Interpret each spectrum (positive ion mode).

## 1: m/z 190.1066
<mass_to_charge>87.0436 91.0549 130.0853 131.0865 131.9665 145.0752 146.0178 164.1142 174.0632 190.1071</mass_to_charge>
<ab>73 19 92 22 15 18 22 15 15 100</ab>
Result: Best ion formula, uncertain: C8H16NO4+. (p = 0.51). Retention time: 586 s.
Peaks:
- m/z 87.0436 C4H7O2+
- m/z 91.0549 C7H7+
- m/z 130.0853 C6H12NO2+
- m/z 190.1071 precursor

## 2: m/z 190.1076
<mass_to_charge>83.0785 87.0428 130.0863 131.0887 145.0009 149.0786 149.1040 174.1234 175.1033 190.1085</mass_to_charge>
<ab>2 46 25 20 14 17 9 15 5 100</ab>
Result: Best ion formula, uncertain: C8H16NO4+. (p = 0.59). Retention time: 547 s.
Peaks:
- m/z 87.0428 C4H7O2+
- m/z 130.0863 C6H12NO2+
- m/z 190.1085 precursor

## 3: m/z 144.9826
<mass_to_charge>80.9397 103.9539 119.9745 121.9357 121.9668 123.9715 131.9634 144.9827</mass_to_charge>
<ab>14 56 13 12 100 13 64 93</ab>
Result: Likely inorganic or metal-containing ion. (p = 0.80). Retention time: 567 s.

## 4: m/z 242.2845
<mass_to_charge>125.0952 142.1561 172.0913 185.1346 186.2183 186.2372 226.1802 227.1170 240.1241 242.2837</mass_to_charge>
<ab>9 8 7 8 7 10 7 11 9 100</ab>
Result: Best ion formula, uncertain: C16H36N+. This scan alone may not settle the call. Retention time: 579 s.

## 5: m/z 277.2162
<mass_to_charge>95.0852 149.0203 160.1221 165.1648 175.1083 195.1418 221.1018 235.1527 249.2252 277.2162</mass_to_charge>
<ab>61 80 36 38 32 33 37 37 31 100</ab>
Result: Best ion formula, uncertain: C18H29O2+. This scan alone may not settle the call. Some main peaks are unassigned, so the spectrum may be mixed. Retention time: 389 s.

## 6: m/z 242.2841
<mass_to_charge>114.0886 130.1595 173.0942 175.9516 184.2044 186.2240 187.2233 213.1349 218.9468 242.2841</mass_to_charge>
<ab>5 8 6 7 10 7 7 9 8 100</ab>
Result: Best ion formula, uncertain: C16H36N+. Retention time: 578 s.

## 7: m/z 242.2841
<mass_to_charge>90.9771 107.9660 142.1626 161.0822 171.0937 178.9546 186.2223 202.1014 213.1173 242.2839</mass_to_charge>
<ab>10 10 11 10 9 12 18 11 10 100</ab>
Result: Best ion formula, uncertain: C16H36N+. Retention time: 572 s.

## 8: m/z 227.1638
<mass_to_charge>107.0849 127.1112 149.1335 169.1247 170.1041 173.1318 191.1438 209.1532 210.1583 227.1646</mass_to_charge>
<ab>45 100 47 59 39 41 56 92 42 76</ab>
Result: Best ion formula, uncertain: C13H23O3+. Retention time: 390 s.

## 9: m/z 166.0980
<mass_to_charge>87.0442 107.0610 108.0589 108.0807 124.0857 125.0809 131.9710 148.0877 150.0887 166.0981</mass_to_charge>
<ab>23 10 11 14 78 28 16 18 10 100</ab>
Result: Ion C8H12N3O+, likely [M+H]+ of C8H11N3O; structure open. (p = 0.88). Retention time: 589 s.
Peaks:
- m/z 107.0610 C6H7N2+
- m/z 108.0807 C7H10N+
- m/z 124.0857 C6H10N3+
- m/z 148.0877 C8H10N3+
- m/z 166.0981 precursor
Candidates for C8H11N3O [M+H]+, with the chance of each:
- N-(2,5-dimethylpyrimidin-4-yl)acetamide, CC(=O)Nc1nc(C)ncc1C (in silico) 0.07
- N-(4,6-dimethylpyrimidin-2-yl)acetamide, CC(=O)Nc1nc(C)cc(C)n1 0.05
- other 0.88

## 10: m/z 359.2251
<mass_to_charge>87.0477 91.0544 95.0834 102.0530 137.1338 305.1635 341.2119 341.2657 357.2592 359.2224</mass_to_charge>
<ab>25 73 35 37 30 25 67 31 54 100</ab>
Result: Best ion formula, uncertain: C22H31O4+. Some main peaks are unassigned, so the spectrum may be mixed. Retention time: 381 s.

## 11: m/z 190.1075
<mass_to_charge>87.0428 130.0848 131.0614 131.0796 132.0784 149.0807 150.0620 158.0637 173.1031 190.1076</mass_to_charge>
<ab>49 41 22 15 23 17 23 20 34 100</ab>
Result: Best ion formula, uncertain: C8H16NO4+. This scan alone may not settle the call. Retention time: 583 s.

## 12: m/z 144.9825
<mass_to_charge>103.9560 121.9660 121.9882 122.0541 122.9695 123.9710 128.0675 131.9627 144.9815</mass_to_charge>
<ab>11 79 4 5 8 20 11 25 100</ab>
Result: Probably not a sample metabolite as such: iron adduct ion, FeC3H7NO2+. This scan alone may not settle the call. (p = 0.93). Retention time: 553 s.

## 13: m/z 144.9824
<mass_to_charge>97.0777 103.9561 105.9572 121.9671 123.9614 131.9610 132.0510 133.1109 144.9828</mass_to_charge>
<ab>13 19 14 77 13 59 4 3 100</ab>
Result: Probably not a sample metabolite as such: iron adduct ion, FeC3H7NO2+. (p = 0.95). Retention time: 555 s.

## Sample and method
Source given for the study: environmental samples
MS platform: maXis
Material: house surface swab
Setting: houses along an urbanization gradient, Amazon
Data set: Amazon urbanization - housing analysis
